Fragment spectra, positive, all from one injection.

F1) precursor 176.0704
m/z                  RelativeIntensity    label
55.0185              0.03
87.0444              0.03
94.0656              0.03
120.0443             0.03
130.0651             0.98                 C9H8N+
131.0686             0.03
131.0852             0.01
134.0601             0.04
136.0611             0.02
136.0757             0.06
148.0754             0.21                 C9H10NO+
149.0228             0.07
159.0804             0.03
171.0917             0.03
176.0704             1.00                 C10H10NO2+ precursor
[M+H]+ of C10H9NO2; best candidate, uncertain: Indole-3-acetic acid, O=C(O)Cc1c[nH]c2ccccc12. Estimated probability 0.65. tR 11.7 min.
Candidates for C10H9NO2 [M+H]+, with the chance of each: Indole-3-acetic acid, O=C(O)Cc1c[nH]c2ccccc12 (0.65); something else (0.35)

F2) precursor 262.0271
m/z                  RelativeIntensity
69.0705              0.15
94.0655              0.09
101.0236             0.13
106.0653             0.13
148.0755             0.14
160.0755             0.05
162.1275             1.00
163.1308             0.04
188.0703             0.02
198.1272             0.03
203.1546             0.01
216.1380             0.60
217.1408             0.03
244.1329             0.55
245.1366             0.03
Not annotated. tR 11.6 min.

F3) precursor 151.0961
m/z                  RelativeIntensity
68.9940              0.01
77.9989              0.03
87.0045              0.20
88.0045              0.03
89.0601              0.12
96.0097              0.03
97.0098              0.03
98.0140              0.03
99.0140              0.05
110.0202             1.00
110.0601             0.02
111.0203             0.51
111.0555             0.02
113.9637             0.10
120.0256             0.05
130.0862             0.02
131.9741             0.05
Best ion formula, uncertain: C6H15O4+. Some main peaks are unassigned, so the spectrum may be mixed. tR 11.7 min.

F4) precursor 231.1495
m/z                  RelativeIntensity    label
56.0409              0.02
69.0705              0.35                 C5H9+
72.9172              0.02
84.1183              0.02
102.0913             0.02
144.0440             0.18                 C9H6NO+
157.9475             0.02
162.0554             0.12
188.0700             0.03
189.0741             0.29
189.1111             0.04
198.1275             0.52
213.1385             0.05                 C14H17N2+
214.1225             1.00                 C14H16NO+
215.1264             0.06
231.1493             0.88                 C14H19N2O+ precursor
C14H19N2O+; most likely C14H18N2O as [M+H]+. No structure assigned. Estimated probability 0.72. tR 11.7 min.
Candidates for C14H18N2O [M+H]+, with the chance of each: 5-amino-1-(1H-indol-5-yl)-4-methylpentan-1-one, CC(CN)CCC(=O)c1ccc2[nH]ccc2c1 (0.17); Cn1cc(CCN)c2c3c(ccc21)OCCC3 (0.08); 4-amino-1-(1H-indol-3-yl)-2,2-dimethylbutan-1-one, CC(C)(CCN)C(=O)c1c[nH]c2ccccc12 (0.03); something else (0.72)

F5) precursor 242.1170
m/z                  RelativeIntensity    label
69.0705              0.26                 C5H9+
116.9718             0.06
118.9673             0.02
132.0439             0.04                 C8H6NO+
134.0598             0.07                 C8H8NO+
139.9876             0.10
141.9831             0.03
146.0597             0.17                 C9H8NO+
174.0550             0.01
174.1273             0.05
182.0962             0.06                 C13H12N+
184.1120             0.10                 C13H14N+
188.1075             0.02
196.1117             0.04
198.1274             0.01
200.1065             0.09                 C13H14NO+
200.1440             0.01
202.0860             0.08                 C12H12NO2+
202.1224             1.00
214.1223             0.04                 C14H16NO+
228.1014             0.10                 C14H14NO2+
242.1170             0.45                 C15H16NO2+ precursor
Best ion formula, uncertain: C15H16NO2+. Estimated probability 0.85. tR 11.7 min.

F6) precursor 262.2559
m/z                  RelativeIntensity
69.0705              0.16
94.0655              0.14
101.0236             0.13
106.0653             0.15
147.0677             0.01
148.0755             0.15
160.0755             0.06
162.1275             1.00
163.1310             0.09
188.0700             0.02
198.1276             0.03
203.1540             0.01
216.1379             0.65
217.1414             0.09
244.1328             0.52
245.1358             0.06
Not annotated. tR 11.7 min.

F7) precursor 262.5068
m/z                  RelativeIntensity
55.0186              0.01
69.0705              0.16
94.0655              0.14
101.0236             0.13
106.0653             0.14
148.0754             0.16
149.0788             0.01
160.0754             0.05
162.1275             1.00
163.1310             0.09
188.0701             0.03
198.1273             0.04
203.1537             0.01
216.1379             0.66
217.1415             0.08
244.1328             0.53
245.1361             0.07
Unknown. tR 11.6 min.

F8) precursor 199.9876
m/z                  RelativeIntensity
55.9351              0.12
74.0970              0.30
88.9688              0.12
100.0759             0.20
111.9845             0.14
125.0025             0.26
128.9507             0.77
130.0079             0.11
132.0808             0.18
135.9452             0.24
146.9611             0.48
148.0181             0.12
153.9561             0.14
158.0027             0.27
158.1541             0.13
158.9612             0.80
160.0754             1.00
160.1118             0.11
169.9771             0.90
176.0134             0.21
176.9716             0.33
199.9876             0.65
Likely iron adduct ion: FeC5H8N2O3+. Estimated probability 0.93. tR 11.7 min.

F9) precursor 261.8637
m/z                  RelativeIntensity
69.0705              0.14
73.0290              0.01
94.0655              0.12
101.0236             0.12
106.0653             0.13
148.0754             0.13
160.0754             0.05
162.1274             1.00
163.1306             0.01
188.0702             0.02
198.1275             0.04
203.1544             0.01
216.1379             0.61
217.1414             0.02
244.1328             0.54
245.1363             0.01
Unknown. tR 11.6 min.

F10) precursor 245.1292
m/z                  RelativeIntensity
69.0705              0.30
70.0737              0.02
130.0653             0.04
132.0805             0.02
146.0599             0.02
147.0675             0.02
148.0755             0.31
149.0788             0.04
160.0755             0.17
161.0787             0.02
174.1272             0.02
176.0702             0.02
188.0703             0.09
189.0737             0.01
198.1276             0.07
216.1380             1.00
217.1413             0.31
Best ion formula, uncertain: C14H17N2O2+. May be an in-source fragment. tR 11.7 min.

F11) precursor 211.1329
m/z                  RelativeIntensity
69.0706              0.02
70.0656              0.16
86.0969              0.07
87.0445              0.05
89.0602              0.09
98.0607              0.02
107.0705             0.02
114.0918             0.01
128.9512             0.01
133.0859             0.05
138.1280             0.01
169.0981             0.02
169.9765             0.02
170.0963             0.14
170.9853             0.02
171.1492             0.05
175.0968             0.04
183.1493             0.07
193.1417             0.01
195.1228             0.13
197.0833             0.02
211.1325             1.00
Losses from the precursor: C6H6 to 133.0859. Small ions: 138.1280 C9H16N+, 107.0705 C4H11O3+, 89.0602 C4H9O2+, 87.0445 C4H7O2+, 86.0969 C5H12N+, 69.0706 C5H9+. Possible markers: 89.0602 (polyethylene glycol unit), 86.0969 (leucine or isoleucine immonium). tR 11.7 min.

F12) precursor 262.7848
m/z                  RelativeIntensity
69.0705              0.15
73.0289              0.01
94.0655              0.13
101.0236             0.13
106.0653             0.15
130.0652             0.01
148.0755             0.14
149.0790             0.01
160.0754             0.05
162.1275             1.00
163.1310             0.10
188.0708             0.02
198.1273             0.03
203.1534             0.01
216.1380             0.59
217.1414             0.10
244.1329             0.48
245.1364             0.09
Unknown. tR 11.6 min.

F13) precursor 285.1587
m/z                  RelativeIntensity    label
69.0705              0.40                 C5H9+
130.0647             0.04                 C9H8N+
148.0754             0.06                 C9H10NO+
160.0756             0.07                 C10H10NO+
172.0993             0.05
176.0702             0.09                 C10H10NO2+
188.0705             0.29                 C11H10NO2+
198.1275             0.08                 C14H16N+
200.1065             0.02
202.0875             0.02
211.1352             0.05
212.1430             0.11                 C15H18N+
213.1376             0.14                 C14H17N2+
216.0903             0.02
216.1377             0.42                 C14H18NO+
226.1454             0.02
229.0959             0.02
239.1524             0.03
241.1693             0.26                 C16H21N2+
244.1328             1.00                 C15H18NO2+
245.1320             0.15
285.1592             0.33                 C17H21N2O2+ precursor
Best ion formula, uncertain: C17H21N2O2+. Estimated probability 0.81. tR 11.7 min.

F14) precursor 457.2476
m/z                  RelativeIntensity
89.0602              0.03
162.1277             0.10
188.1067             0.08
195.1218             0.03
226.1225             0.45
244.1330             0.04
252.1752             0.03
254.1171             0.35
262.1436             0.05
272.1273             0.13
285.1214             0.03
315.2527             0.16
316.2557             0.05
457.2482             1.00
Formula candidates: C21H37N4O5S+ (100% of fragment height). Small ions: 162.1277 C11H16N+, 89.0602 C4H9O2+. tR 11.7 min.

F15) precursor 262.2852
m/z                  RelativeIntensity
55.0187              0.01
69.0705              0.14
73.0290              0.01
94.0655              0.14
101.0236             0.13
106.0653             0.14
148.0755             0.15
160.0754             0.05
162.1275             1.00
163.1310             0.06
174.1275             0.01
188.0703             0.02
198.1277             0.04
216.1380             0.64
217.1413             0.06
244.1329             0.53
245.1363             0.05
No annotation. tR 11.6 min.

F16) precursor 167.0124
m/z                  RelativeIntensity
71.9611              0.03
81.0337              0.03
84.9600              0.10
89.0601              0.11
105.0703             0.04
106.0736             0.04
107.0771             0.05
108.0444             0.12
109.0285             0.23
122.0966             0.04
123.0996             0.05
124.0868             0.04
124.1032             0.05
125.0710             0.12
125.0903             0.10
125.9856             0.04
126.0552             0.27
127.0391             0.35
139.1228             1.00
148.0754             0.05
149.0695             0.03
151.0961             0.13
Unassigned. tR 11.7 min.

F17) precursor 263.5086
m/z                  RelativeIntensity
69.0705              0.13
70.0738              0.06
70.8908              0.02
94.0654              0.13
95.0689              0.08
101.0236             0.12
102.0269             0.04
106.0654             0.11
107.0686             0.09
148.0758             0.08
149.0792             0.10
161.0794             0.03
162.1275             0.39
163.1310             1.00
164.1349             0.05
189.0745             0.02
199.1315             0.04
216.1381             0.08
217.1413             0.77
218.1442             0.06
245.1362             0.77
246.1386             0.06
Unassigned. tR 11.6 min.

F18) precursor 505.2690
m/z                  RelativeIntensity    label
60.9492              0.02
69.0705              0.07                 C5H9+
71.9626              0.02
94.0655              0.11                 C6H8N+
101.0235             0.08                 C4H5O3+
106.0653             0.11                 C7H8N+
120.9029             0.01
135.9093             0.02
148.0755             0.06                 C9H10NO+
162.1275             1.00                 C11H16N+
163.1315             0.02
216.1380             0.47                 C14H18NO+
244.1326             0.50                 C15H18NO2+
245.1361             0.03
262.1436             0.58                 C15H20NO3+
Best ion formula, uncertain: C30H37N2O5+. This ion alone may not settle the call. Estimated probability 0.75. tR 11.6 min.

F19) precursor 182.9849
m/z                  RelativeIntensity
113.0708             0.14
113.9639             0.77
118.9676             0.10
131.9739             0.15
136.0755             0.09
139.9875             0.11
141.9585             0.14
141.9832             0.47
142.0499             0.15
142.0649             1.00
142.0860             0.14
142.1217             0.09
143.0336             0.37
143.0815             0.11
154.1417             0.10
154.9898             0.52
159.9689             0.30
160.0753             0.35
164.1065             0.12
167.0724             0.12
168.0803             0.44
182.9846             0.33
Losses from the precursor: CO to 154.9898. tR 11.7 min.

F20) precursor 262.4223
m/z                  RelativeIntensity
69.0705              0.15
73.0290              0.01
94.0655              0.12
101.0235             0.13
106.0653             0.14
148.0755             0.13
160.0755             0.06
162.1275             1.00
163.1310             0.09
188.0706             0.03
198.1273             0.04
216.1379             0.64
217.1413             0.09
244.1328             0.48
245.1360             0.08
No annotation. tR 11.7 min.

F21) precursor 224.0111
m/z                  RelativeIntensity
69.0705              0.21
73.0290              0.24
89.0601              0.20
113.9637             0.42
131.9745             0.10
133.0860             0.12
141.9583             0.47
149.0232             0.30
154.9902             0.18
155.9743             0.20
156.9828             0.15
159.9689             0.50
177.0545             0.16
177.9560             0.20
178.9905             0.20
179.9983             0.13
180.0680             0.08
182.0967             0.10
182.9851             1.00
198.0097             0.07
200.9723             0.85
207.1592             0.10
Reads as inorganic or metal-containing ion. Estimated probability 0.80. tR 11.7 min.

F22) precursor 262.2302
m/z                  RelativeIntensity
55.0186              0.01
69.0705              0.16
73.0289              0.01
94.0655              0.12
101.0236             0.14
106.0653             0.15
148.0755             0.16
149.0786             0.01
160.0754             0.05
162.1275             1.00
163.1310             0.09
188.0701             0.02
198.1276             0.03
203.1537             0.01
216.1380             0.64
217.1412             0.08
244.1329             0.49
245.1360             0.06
Small ions: 69.0705 C5H9+. tR 11.6 min.

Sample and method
Listed for the study as a whole: Maribacter ulvicola strain DSM 15366, Algoriphagus sp. PR1, Zobellia uliginosa, Labrenzia sp. 011
Study design: Marine bacteria were cultured in marine broth and extracted by solid-phase extraction with stepwise methanol elution (20, 50, 100%). The data are for metabolite profiling of the extracts, with no defined comparison.
Extract: SPE with methanol steps (20, 50, 100%)
Medium: marine broth
Title: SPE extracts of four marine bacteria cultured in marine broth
Keywords: Marine bacteria
MassIVE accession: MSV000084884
